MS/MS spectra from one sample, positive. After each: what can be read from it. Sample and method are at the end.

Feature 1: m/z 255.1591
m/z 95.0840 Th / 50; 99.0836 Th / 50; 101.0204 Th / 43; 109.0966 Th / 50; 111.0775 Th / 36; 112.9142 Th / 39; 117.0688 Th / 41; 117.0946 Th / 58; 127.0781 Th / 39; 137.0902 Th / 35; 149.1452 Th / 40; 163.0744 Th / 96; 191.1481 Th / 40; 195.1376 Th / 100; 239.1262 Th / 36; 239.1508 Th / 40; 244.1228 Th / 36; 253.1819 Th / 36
Ion formula probably C14H23O4+. This scan alone may not settle the call. Some main peaks are unassigned, so the spectrum may be mixed. tR 4.7 min.

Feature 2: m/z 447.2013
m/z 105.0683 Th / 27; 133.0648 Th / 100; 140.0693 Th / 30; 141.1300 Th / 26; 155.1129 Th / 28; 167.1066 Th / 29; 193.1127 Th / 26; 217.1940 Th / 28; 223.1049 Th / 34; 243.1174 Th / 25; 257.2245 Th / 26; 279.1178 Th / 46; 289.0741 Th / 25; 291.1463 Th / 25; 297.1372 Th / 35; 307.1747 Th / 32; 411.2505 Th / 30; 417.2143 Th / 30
The ion is C24H31O8+. This scan alone may not settle the call. Some main peaks are unassigned, so the spectrum may be mixed. tR 4.7 min.

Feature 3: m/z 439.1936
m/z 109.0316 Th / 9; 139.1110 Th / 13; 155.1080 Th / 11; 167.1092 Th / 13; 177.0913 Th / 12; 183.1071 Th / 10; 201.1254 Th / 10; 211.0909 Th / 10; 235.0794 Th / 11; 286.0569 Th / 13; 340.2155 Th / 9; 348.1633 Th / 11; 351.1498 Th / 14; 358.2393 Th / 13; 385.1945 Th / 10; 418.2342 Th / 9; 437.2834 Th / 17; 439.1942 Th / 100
Ion formula probably C20H32NaO9+. Another ion of the same compound would help confirm this. tR 4.7 min.

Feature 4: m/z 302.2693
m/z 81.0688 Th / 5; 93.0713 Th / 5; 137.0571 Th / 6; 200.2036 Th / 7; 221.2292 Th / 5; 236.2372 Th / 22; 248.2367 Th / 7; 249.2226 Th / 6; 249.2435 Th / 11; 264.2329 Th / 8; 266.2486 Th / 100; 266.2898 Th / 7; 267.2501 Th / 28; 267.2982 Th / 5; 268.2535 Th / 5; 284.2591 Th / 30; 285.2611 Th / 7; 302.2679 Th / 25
Ion formula probably C17H36NO3+. This scan alone may not settle the call. Confidence 0.77. tR 4.7 min.
Peaks: m/z 236.2372 C16H30N+ | m/z 248.2367 C17H30N+ | m/z 266.2486 C17H32NO+ | m/z 284.2591 C17H34NO2+ | m/z 302.2679 C17H36NO3+ precursor

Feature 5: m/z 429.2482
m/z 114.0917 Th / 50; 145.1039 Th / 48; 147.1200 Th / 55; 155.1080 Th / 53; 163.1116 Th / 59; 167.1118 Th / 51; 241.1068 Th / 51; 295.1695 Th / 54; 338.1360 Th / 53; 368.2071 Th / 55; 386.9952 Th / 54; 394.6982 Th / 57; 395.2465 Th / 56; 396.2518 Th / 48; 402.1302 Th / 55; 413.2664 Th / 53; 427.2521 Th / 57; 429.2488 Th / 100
Ion formula probably C22H37O8+. Some main peaks are unassigned, so the spectrum may be mixed. tR 4.7 min.

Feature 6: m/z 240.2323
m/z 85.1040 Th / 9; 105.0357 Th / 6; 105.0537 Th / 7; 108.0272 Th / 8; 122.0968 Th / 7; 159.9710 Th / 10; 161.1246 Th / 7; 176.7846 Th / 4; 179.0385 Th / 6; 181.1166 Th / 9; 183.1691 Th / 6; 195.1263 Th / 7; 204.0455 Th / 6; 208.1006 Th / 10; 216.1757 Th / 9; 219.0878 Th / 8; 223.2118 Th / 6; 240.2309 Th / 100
Ion formula probably C15H30NO+. Possibly formed in the source. tR 4.8 min.

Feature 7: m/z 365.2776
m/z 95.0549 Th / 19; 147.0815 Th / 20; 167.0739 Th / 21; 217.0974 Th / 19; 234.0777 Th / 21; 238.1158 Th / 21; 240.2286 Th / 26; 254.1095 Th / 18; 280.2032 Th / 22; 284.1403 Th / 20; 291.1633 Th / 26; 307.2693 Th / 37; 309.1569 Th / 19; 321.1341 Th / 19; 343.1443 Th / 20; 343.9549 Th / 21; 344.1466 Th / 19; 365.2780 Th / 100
Ion formula probably C19H38N2NaO3+. This scan alone may not settle the call. tR 4.8 min.

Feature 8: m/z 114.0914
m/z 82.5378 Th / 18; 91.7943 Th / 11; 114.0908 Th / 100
The ion is C6H12NO+. This scan alone may not settle the call. tR 4.9 min.

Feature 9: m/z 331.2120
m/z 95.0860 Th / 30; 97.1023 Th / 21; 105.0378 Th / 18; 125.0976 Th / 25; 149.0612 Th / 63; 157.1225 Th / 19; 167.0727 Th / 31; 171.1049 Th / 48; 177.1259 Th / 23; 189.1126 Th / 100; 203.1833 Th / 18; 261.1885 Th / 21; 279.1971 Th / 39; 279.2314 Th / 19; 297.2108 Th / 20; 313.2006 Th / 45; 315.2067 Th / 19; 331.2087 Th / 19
Ion formula probably C17H31O6+. Some main peaks are unassigned, so the spectrum may be mixed. tR 4.9 min.

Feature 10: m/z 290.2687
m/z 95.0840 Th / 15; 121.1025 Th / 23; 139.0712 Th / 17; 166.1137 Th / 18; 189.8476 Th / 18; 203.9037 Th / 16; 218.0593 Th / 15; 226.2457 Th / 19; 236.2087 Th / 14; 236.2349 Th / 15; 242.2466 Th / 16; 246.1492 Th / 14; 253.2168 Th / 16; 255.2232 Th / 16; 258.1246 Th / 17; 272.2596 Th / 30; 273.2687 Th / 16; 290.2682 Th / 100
Unassigned. tR 4.9 min.

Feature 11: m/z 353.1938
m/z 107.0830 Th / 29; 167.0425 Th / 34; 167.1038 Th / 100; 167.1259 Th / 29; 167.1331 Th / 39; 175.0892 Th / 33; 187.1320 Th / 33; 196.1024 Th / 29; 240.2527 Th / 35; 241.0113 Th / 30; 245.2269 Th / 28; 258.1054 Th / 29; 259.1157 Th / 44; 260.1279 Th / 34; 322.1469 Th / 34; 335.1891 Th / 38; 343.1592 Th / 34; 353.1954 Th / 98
The ion is C17H30NaO6+. Another ion of the same compound would help confirm this. Some main peaks are unassigned, so the spectrum may be mixed. tR 4.9 min.

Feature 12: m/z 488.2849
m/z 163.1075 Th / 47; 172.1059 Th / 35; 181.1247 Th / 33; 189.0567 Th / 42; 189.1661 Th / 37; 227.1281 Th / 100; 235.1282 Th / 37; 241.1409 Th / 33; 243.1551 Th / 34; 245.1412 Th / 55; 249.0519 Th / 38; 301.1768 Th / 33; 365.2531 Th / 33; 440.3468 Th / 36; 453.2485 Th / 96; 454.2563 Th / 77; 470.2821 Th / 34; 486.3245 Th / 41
Losses from the precursor: H2O + NH3 to 453.2485. Low-mass fragments fit 163.1075 C6H15N2O3+. tR 4.9 min.

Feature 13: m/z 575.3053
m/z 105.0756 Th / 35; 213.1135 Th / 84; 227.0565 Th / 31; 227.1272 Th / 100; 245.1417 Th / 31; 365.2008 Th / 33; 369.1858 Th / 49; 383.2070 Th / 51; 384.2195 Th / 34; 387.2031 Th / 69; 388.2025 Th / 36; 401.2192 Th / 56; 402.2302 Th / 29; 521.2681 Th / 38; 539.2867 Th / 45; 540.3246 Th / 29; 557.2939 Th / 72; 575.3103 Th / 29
Losses from the precursor: H2O to 557.2939. tR 5.0 min.

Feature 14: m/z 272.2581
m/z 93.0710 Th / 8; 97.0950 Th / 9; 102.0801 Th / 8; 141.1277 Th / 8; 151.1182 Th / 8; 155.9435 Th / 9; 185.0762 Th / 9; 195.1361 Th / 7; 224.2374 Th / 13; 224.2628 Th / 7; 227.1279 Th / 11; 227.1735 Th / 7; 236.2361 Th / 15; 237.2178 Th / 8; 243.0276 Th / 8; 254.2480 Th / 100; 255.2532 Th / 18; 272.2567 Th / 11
Likely formula C16H33NO2 ([M+H]+, ion C16H34NO2+). Confidence 0.77. tR 5.1 min.
Peaks: m/z 141.1277 C9H17O+ | m/z 224.2374 C15H30N+ | m/z 254.2480 C16H32NO+ | m/z 272.2567 C16H34NO2+ precursor

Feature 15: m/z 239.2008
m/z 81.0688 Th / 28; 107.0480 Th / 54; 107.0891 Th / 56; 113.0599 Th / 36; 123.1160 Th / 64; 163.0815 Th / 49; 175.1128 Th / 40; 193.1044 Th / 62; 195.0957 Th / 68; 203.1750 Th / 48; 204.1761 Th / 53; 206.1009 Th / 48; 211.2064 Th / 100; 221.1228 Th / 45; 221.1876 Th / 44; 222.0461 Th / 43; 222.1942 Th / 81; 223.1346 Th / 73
The ion is C15H27O2+. tR 5.1 min.

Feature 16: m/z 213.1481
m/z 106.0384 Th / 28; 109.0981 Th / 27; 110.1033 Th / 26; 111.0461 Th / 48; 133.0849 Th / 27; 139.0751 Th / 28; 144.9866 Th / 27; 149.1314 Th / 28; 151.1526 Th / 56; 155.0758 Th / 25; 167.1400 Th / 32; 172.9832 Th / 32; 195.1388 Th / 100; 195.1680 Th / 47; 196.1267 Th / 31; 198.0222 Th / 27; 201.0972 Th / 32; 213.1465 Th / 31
The ion is C12H21O3+. This scan alone may not settle the call. Some main peaks are unassigned, so the spectrum may be mixed. tR 5.1 min.

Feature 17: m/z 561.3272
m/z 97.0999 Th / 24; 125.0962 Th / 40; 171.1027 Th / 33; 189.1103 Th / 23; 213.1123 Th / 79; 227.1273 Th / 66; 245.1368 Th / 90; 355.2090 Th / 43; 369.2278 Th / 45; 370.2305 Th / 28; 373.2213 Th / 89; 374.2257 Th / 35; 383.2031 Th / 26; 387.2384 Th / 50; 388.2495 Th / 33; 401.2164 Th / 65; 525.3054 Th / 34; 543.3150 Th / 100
Ion formula probably C28H49O11+. tR 5.1 min.

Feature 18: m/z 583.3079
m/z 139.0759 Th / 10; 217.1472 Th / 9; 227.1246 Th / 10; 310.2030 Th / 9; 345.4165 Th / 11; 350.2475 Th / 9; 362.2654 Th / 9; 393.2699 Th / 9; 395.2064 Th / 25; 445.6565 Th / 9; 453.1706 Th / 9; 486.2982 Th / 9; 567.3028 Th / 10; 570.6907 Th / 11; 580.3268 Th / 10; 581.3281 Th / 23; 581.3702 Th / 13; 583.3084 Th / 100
The ion is C28H48NaO11+. Another ion of the same compound would help confirm this. tR 5.1 min.

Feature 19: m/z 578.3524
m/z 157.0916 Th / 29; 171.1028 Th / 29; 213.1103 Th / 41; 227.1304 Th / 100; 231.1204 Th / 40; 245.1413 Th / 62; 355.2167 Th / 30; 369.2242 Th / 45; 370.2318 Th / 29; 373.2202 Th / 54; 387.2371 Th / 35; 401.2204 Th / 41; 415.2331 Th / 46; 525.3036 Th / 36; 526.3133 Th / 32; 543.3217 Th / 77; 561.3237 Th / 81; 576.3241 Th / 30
Losses from the precursor: NH3 to 561.3237. tR 5.1 min.

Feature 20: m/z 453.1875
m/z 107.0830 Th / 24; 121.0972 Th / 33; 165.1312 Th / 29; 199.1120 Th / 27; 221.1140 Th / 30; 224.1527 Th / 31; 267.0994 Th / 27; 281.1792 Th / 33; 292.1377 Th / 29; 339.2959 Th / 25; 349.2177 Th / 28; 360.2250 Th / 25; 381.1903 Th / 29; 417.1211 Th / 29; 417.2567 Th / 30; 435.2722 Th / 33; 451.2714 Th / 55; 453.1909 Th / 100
Ion formula probably C24H30NaO7+. Another ion of the same compound would help confirm this. Some main peaks are unassigned, so the spectrum may be mixed. tR 5.1 min.

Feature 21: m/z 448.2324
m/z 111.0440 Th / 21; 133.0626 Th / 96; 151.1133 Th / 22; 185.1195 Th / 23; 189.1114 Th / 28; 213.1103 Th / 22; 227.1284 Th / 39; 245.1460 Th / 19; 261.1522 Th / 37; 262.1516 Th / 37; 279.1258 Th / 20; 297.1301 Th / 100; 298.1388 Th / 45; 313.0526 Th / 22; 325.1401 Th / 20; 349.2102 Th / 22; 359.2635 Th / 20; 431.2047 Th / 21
Ion formula probably C24H34NO7+. This scan alone may not settle the call. Some main peaks are unassigned, so the spectrum may be mixed. tR 5.1 min.

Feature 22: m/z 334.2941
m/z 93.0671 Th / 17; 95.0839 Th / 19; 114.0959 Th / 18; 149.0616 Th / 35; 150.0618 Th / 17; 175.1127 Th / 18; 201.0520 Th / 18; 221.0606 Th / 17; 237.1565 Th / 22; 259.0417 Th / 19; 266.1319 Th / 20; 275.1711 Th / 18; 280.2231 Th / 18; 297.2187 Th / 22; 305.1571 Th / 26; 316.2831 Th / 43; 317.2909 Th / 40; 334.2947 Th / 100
Ion formula probably C18H40NO4+. This scan alone may not settle the call. Some main peaks are unassigned, so the spectrum may be mixed. tR 5.2 min.

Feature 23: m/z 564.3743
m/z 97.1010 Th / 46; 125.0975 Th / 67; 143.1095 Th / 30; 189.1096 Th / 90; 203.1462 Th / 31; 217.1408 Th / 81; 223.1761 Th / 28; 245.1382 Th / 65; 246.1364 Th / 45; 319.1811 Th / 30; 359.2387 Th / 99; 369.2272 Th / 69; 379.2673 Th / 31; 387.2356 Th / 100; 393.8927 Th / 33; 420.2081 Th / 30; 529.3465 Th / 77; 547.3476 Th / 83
Losses from the precursor: NH3 to 547.3476. Low-mass fragments fit 97.1010 C7H13+. tR 5.2 min.

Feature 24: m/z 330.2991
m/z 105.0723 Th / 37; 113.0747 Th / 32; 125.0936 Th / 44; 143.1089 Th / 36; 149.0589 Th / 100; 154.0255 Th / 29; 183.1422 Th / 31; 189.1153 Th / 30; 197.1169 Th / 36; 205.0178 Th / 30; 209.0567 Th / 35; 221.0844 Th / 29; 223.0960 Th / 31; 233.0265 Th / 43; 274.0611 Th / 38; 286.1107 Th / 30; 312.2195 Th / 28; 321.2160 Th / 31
Ion formula probably C19H40NO3+. This scan alone may not settle the call. Some main peaks are unassigned, so the spectrum may be mixed. tR 5.2 min.

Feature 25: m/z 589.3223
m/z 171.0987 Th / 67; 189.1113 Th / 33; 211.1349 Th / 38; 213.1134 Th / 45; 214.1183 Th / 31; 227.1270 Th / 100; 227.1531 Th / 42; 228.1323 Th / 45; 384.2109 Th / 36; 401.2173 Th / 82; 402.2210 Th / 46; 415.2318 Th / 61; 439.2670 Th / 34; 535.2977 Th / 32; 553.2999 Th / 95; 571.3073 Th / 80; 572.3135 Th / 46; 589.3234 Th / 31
The ion is C29H49O12+. Another ion of the same compound would help confirm this. tR 5.2 min.

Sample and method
Sample origin: Homo sapiens
Acquired on: maXis
Sample: extract: ethanol-water (1:1); clinical group: healthy; method: C18 reverse phase, ESI positive, maXis; material: skin swab
Title: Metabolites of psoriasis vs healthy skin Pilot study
